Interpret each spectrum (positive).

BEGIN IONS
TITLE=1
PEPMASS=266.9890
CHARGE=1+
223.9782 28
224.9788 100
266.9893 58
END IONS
Likely inorganic or metal-containing ion. Estimated probability 0.80. Eluted at 63.5 min.

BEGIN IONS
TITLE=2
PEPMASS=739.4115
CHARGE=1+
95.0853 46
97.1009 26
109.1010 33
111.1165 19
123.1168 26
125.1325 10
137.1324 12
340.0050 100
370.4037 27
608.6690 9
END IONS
Fragments with one fitting formula: 137.1324 C10H17+, 125.1325 C9H17+, 123.1168 C9H15+, 111.1165 C8H15+, 109.1010 C8H13+, 97.1009 C7H13+, 95.0853 C7H11+. No formula scored well. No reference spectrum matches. Eluted at 63.7 min.

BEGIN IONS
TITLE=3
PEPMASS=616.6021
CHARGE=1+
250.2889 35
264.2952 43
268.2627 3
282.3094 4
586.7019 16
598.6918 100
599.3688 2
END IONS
The ion is C41H78NO2+. This scan alone may not settle the call. Some main peaks are unassigned, so the spectrum may be mixed. Eluted at 63.3 min.

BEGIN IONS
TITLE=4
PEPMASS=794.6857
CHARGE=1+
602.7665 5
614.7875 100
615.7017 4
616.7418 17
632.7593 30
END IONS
The ion is C48H92NO7+. This scan alone may not settle the call. Some main peaks are unassigned, so the spectrum may be mixed. Eluted at 63.8 min.

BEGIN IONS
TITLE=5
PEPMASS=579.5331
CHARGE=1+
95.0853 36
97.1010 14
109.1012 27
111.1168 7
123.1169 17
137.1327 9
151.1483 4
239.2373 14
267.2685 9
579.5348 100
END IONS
Fragments: 239.2373 C16H31O+, 137.1327 C10H17+, 123.1169 C9H15+, 109.1012 C8H13+, 97.1010 C7H13+, 95.0853 C7H11+. Best ion formula, uncertain: C37H71O4+. Eluted at 63.7 min.

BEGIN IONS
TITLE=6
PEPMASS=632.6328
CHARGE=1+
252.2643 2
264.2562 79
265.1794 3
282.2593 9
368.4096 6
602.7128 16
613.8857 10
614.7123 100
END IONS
The ion is C42H82NO2+. This scan alone may not settle the call. Some main peaks are unassigned, so the spectrum may be mixed. Eluted at 63.9 min.

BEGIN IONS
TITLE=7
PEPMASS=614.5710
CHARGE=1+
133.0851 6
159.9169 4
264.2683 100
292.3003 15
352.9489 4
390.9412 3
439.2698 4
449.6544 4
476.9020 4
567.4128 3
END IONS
The ion is C37H76NO5+. Class: Glycerolipids. This scan alone may not settle the call. Estimated probability 0.92. Eluted at 63.7 min.

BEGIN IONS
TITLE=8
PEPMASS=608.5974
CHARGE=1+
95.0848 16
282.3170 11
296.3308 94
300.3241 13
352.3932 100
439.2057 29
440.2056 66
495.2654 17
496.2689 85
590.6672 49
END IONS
Best ion formula, uncertain: C39H78NO3+. This scan alone may not settle the call. Eluted at 63.5 min.

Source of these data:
Organism or sample type: Homo sapiens
Instrument: LTQ Orbitrap Velos
Preparation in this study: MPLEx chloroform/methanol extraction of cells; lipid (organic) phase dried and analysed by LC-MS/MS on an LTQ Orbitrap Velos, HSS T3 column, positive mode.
Sample: time: 36 h; material: primary lung fibroblasts; treatment: mock infection (no virus); method: lipidomics LC-MS/MS, positive mode, HSS T3, LTQ Orbitrap Velos
Dataset: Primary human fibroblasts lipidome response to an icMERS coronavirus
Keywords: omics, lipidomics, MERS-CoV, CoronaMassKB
